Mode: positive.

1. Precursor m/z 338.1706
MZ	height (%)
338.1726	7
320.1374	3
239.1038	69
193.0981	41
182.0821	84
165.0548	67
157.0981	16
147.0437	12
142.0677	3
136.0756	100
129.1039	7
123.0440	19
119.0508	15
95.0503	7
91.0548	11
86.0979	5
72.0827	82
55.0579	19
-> [M+H]+ of C16H23N3O5; a weak lead is Val-Gly-Tyr, CC(C)C(N)C(=O)NCC(=O)NC(Cc1ccc(O)cc1)C(=O)O or something close to it. Class: Polypeptides. RT 151 s.
Ranked candidates for C16H23N3O5 [M+H]+: Val-Gly-Tyr, CC(C)C(N)C(=O)NCC(=O)NC(Cc1ccc(O)cc1)C(=O)O: 63%; not listed: 37%
Fragment ions: 338.1726 = C16H24N3O5+ (precursor); 239.1038 = C11H15N2O4+; 193.0981 = C10H13N2O2+; 182.0821 = C9H12NO3+; 165.0548 = C9H9O3+; 157.0981 = C7H13N2O2+; 147.0437 = C9H7O2+; 136.0756 = C8H10NO+; 123.0440 = C7H7O2+; 95.0503 = C6H7O+; 91.0548 = C7H7+

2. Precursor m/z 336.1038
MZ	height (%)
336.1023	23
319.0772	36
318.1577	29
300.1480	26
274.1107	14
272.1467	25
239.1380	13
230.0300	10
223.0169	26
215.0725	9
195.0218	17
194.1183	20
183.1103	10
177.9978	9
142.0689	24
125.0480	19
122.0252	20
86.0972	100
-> Candidate ion formulas, none certain: C12H22N3O4S2+ (score 0.13, explains 60%). Neutral losses: NH3 to 319.0772. Fragments with one fitting formula: 86.0972 C5H12N+. Commonly read as 86.0972 (leucine or isoleucine immonium), though other structures fit. RT 152 s.

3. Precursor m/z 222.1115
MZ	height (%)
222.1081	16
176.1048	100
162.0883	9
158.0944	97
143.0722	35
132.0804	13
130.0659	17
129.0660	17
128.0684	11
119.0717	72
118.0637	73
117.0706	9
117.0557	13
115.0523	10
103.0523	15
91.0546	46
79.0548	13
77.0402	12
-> Ion formula C12H16NO3+; adduct and structure open. Class: Carboxylic acids and derivatives. RT 149 s.
Fragment ions: 143.0722 = C10H9N+•; 132.0804 = C9H10N+; 130.0659 = C9H8N+; 117.0706 = C9H9+; 117.0557 = C5H9O3+; 91.0546 = C7H7+; 79.0548 = C6H7+

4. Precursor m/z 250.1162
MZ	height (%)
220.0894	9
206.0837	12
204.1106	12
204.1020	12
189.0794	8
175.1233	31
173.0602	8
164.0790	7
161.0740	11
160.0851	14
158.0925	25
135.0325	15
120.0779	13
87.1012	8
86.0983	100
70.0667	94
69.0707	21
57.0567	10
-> Ion formula C10H17N3NaO3+; adduct and structure open. Another ion of the same compound would help confirm this. Some main peaks are unassigned, so the spectrum may be mixed. RT 148 s.

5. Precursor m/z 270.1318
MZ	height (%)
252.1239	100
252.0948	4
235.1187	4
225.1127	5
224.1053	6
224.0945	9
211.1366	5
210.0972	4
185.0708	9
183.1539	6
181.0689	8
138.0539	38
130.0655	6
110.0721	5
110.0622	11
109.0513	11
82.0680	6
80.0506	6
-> Fragments with one fitting formula: 130.0655 C9H8N+, 80.0506 C5H6N+. RT 152 s.

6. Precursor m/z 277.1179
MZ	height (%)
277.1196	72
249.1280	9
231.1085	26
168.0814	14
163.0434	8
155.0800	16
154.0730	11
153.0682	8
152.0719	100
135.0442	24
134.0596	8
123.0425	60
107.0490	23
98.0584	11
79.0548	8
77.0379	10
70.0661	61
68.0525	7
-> [M+H]+ of C14H16N2O4; a weak lead is JS-3, O=C1NC(Cc2ccc(O)c(O)c2)C(=O)N2CCCC12 or something close to it. Class: Carboxylic acids and derivatives. RT 149 s.
Ranked candidates for C14H16N2O4 [M+H]+: JS-3, O=C1NC(Cc2ccc(O)c(O)c2)C(=O)N2CCCC12: 60%; not listed: 40%
Fragment ions: 277.1196 = C14H17N2O4+ (precursor); 168.0814 = C12H10N+; 154.0730 = C7H10N2O2+•; 152.0719 = C8H10NO2+; 135.0442 = C8H7O2+; 134.0596 = C8H8NO+; 107.0490 = C7H7O+; 79.0548 = C6H7+; 77.0379 = C6H5+; 70.0661 = C4H8N+

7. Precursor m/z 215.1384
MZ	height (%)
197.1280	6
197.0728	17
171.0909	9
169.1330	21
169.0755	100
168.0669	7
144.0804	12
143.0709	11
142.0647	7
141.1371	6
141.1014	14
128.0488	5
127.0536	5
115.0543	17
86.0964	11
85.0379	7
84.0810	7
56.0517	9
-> C10H19N2O3+; most likely C10H18N2O3 as [M+H]+. No structure assigned. Some main peaks are unassigned, so the spectrum may be mixed. RT 151 s.

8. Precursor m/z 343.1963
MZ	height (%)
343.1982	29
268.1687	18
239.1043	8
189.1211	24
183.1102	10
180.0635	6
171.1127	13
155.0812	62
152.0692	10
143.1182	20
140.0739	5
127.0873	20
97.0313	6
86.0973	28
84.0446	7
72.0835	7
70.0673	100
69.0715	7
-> C15H27N4O5+; most likely C15H26N4O5 as [M+H]+. No structure assigned. Class: Polypeptides. RT 148 s.
Fragment ions: 343.1982 = C15H27N4O5+ (precursor); 239.1043 = C11H15N2O4+; 183.1102 = C4H15N4O4+; 171.1127 = C8H15N2O2+; 155.0812 = C7H11N2O2+; 143.1182 = C7H15N2O+; 127.0873 = C6H11N2O+; 86.0973 = C5H12N+; 84.0446 = C4H6NO+

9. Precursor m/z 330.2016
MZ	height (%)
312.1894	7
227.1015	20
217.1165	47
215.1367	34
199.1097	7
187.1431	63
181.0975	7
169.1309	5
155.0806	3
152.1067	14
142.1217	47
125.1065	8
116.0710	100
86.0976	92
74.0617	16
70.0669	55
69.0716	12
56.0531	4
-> Ion formula probably C15H28N3O5+. This spectrum alone may not be enough to confirm it. RT 146 s.

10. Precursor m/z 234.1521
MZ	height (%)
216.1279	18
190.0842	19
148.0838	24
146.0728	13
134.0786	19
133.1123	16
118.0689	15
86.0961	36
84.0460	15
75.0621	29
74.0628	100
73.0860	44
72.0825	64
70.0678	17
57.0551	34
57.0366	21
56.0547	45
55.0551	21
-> Fragments with one fitting formula: 86.0961 C5H12N+, 55.0551 C4H7+. Commonly read as 86.0961 (leucine or isoleucine immonium), though other structures fit. RT 145 s.

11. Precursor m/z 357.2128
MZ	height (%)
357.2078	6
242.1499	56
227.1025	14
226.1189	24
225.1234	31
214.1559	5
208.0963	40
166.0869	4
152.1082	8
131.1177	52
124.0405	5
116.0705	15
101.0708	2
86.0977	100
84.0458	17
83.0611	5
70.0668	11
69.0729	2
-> C16H29N4O5+; most likely C16H28N4O5 as [M+H]+. No structure assigned. RT 146 s.
Ranked candidates for C16H28N4O5 [M+H]+: Ile-Gln-Pro, CCC(C)C(N)C(=O)NC(CCC(N)=O)C(=O)N1CCCC1C(=O)O: 29%; Leu-Gln-Pro, CC(C)CC(N)C(=O)NC(CCC(N)=O)C(=O)N1CCCC1C(=O)O: 6%; not listed: 65%
Fragment ions: 242.1499 = C11H20N3O3+; 227.1025 = C10H15N2O4+; 226.1189 = C10H16N3O3+; 225.1234 = C11H17N2O3+; 214.1559 = C10H20N3O2+; 208.0963 = C11H14NO3+; 166.0869 = C9H12NO2+; 152.1082 = C9H14NO+; 131.1177 = C6H15N2O+; 124.0405 = C6H6NO2+; 116.0705 = C5H10NO2+; 83.0611 = C4H7N2+

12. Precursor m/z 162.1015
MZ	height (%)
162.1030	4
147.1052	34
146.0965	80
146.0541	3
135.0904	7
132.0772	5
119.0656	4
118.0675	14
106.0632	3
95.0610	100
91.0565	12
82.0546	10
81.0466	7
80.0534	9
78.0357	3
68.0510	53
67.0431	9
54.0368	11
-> Ion formula C9H12N3+; adduct and structure open. Possibly formed in the source. Some main peaks are unassigned, so the spectrum may be mixed. RT 152 s.

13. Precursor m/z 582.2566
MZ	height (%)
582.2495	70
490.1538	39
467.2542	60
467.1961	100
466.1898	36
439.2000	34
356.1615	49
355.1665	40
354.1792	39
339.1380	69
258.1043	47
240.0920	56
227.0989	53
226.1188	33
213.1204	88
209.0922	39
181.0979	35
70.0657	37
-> Ion formula probably C25H37N6O10+. The selected precursor is its M+1 isotope peak. RT 151 s.

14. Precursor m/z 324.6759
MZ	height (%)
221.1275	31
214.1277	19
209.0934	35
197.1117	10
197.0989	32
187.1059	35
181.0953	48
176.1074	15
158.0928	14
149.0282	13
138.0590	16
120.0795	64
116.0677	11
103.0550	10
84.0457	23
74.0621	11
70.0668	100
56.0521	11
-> Fragments with one fitting formula: 103.0550 C8H7+. RT 151 s.

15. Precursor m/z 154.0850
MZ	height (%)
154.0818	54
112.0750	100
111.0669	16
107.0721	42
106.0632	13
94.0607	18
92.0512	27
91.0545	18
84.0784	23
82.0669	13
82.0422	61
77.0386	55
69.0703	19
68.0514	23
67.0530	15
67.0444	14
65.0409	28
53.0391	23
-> Candidate ion formulas, none certain: C8H12NO2+ (score 0.39, explains 46%). Neutral losses: C2H2O to 112.0750. Fragments with one fitting formula: 91.0545 C7H7+, 77.0386 C6H5+, 69.0703 C5H9+, 53.0391 C4H5+. Commonly read as 91.0545 (benzyl or tropylium), though other structures fit. RT 152 s.

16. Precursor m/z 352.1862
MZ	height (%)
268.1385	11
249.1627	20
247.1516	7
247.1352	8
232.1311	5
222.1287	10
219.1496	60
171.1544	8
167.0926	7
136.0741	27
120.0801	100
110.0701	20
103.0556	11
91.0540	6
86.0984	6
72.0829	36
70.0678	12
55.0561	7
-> [M+H]+ of C17H25N3O5; a weak lead is Phe-Val-Ser, CC(C)C(NC(=O)C(N)Cc1ccccc1)C(=O)NC(CO)C(=O)O or something close to it. RT 151 s.
Ranked candidates for C17H25N3O5 [M+H]+: Phe-Val-Ser, CC(C)C(NC(=O)C(N)Cc1ccccc1)C(=O)NC(CO)C(=O)O: 8%; Val-Phe-Ser, CC(C)C(N)C(=O)NC(Cc1ccccc1)C(=O)NC(CO)C(=O)O: 5%; Phe-Ser-Val, CC(C)C(NC(=O)C(CO)NC(=O)C(N)Cc1ccccc1)C(=O)O: 4%; not listed: 83%
Fragment ions: 222.1287 = C16H16N+; 219.1496 = C13H19N2O+; 167.0926 = C6H15O5+; 120.0801 = C8H10N+; 91.0540 = C7H7+

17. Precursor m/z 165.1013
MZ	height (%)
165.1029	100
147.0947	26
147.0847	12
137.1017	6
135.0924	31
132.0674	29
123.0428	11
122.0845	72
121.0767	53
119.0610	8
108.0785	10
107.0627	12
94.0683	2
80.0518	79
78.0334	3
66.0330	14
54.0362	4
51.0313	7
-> Ion formula C9H13N2O+; adduct and structure open. RT 150 s.
Fragment ions: 165.1029 = C9H13N2O+ (precursor); 135.0924 = C8H11N2+; 132.0674 = C8H8N2+•; 122.0845 = C7H10N2+•; 121.0767 = C7H9N2+; 119.0610 = C7H7N2+; 78.0334 = C5H4N+; 66.0330 = C4H4N+

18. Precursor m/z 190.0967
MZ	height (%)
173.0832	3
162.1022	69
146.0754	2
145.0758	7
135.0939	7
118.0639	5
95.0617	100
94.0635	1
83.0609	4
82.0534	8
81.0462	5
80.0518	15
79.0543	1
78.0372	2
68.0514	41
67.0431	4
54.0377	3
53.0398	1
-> Ion formula probably C10H12N3O+. This spectrum alone may not be enough to confirm it. RT 152 s.

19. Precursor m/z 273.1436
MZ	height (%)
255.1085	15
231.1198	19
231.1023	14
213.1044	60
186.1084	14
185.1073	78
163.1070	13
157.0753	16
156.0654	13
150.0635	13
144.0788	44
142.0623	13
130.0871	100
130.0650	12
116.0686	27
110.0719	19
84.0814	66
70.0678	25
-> Candidate ion formulas, none certain: C12H21N2O5+ (score 0.24, explains 60%). Fragments with one fitting formula: 163.1070 C6H15N2O3+, 130.0871 C6H12NO2+, 130.0650 C9H8N+, 84.0814 C5H10N+. Commonly read as 84.0814 (lysine or pipecolate immonium), though other structures fit. RT 150 s.

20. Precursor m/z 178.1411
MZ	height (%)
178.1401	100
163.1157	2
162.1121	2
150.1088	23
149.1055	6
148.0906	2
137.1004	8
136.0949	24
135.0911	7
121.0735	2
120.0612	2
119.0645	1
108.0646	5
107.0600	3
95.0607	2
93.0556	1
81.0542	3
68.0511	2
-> Ion formula C11H17N2+; adduct and structure open. The selected precursor is its M+1 isotope peak. RT 147 s.

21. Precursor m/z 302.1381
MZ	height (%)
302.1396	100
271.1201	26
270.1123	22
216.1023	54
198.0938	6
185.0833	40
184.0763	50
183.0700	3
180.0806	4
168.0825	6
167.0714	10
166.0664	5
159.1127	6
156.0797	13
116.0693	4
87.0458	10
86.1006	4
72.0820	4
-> Neutral losses: CH4O to 270.1123, C6H10O4 to 156.0797. Fragments with one fitting formula: 72.0820 C4H10N+. RT 151 s.

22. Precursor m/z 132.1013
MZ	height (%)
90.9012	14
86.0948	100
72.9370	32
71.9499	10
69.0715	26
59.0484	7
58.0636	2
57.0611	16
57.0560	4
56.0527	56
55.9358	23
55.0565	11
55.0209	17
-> Ion formula C6H14NO2+; adduct and structure open. Some main peaks are unassigned, so the spectrum may be mixed. RT 146 s.

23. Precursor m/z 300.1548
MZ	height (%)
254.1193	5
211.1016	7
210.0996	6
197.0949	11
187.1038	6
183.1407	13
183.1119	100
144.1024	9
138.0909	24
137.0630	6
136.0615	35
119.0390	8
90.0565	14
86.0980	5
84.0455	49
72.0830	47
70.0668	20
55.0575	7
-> Ion formula probably C13H22N3O5+. Another ion of the same compound would help confirm this. RT 150 s.
Fragment ions: 197.0949 = C12H11N3+•; 183.1119 = C9H15N2O2+; 144.1024 = C7H14NO2+; 138.0909 = C8H12NO+; 136.0615 = C4H10NO4+; 84.0455 = C4H6NO+

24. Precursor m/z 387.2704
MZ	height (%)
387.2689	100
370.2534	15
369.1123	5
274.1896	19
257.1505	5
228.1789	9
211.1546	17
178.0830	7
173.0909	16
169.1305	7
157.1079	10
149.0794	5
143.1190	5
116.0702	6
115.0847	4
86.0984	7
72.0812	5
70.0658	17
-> Fragments with one fitting formula: 143.1190 C7H15N2O+, 116.0702 C5H10NO2+, 72.0812 C4H10N+, 70.0658 C4H8N+. Commonly read as 70.0658 (proline immonium), though other structures fit. RT 149 s.

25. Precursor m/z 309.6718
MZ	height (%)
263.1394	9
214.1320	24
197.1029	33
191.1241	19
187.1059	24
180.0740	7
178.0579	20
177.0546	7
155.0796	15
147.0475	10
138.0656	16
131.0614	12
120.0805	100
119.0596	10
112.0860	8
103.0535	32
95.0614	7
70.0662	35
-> Fragments with one fitting formula: 95.0614 C5H7N2+, 70.0662 C4H8N+. Commonly read as 70.0662 (proline immonium), though other structures fit. RT 149 s.

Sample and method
Source given for the study: vinegar
Mass spectrometer: Agilent 5977B,  TripleTOF5600
Material: commercial vinegar
Study: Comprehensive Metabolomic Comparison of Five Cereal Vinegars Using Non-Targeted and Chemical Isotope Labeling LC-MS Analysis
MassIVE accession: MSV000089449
